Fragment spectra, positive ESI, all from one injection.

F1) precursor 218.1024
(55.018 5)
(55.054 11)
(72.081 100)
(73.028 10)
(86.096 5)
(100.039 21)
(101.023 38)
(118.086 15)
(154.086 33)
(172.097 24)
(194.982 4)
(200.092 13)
Mass differences fit H2O to 200.092, CH2O2 to 172.097, CH2O2 + H2O to 154.086. Likely 2-(3-carboxypropanoylamino)-3-methylbutanoic acid, CC(C)C(NC(=O)CCC(=O)O)C(=O)O (C9H15NO5, [M+H]+). Class: Carboxylic acids and derivatives. Estimated probability 0.72. It comes off at 199 s.
Candidates for C9H15NO5 [M+H]+, with the chance of each: 2-(3-carboxypropanoylamino)-3-methylbutanoic acid, CC(C)C(NC(=O)CCC(=O)O)C(=O)O, p=72%; something else, p=28%

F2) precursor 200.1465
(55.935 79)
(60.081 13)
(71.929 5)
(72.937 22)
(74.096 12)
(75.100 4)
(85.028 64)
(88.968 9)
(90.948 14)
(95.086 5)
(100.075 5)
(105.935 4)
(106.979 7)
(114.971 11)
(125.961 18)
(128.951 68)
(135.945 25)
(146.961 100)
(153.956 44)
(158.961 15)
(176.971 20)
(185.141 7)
By mass alone: 95.086 C7H11+, 74.096 C4H12N+, 60.081 C3H10N+. It comes off at 225 s.

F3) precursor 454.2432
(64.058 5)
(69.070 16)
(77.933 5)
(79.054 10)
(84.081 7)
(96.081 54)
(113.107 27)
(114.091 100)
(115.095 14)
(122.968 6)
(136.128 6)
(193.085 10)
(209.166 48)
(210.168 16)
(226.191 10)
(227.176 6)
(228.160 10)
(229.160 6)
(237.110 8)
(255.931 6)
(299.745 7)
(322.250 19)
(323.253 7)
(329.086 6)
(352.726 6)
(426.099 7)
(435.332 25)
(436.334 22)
By mass alone: 114.091 C6H12NO+, 113.107 C6H13N2+, 96.081 C6H10N+, 84.081 C5H10N+, 79.054 C6H7+, 69.070 C5H9+. It comes off at 250 s.

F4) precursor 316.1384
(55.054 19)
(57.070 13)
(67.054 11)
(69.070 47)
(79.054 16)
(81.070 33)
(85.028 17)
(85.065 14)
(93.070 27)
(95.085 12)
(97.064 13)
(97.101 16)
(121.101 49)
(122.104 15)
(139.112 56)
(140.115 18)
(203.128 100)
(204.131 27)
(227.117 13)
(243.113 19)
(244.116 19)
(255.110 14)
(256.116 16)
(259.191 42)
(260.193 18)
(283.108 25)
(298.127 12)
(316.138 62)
Mass differences fit H2O to 298.127. Ion formula probably C14H22NO7+. The call may need more than this one scan. Estimated probability 0.55. It comes off at 318 s.

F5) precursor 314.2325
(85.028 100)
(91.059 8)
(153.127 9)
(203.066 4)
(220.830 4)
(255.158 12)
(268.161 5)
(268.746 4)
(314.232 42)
The ion is C17H32NO4+. Class: Fatty Acyls. This scan alone may not settle the call. Estimated probability 0.98. It comes off at 319 s.

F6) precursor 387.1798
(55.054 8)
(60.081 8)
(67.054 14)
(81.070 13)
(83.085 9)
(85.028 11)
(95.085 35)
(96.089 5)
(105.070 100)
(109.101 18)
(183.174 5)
Main product ions: 109.101 C8H13+, 105.070 C8H9+, 95.085 C7H11+. Ion C22H27O6+, likely [M+H]+ of C22H26O6; structure open. Estimated probability 0.77. It comes off at 359 s.
Candidates for C22H26O6 [M+H]+, with the chance of each: Cc1ccc(C2OC3COC(c4ccc(C)cc4)OC3C(C(O)CO)O2)cc1, p=23%; something else, p=77%

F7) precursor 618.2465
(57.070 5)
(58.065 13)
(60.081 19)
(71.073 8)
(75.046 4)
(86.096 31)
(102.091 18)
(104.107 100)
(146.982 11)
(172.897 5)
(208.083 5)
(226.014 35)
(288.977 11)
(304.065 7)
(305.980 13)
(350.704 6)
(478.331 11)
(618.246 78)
By mass alone: 104.107 C5H14NO+, 102.091 C5H12NO+, 86.096 C5H12N+, 60.081 C3H10N+, 58.065 C3H8N+. Possible markers: 104.107 (choline), 86.096 (leucine or isoleucine immonium). It comes off at 453 s.

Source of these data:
Source: Mus musculus
Acquired on: Q Exactive
Preparation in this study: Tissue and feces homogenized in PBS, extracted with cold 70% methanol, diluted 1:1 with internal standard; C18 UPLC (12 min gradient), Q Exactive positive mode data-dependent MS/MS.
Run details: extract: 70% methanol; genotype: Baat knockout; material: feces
Dataset: BAAT knockout mouse metabolome
Accession: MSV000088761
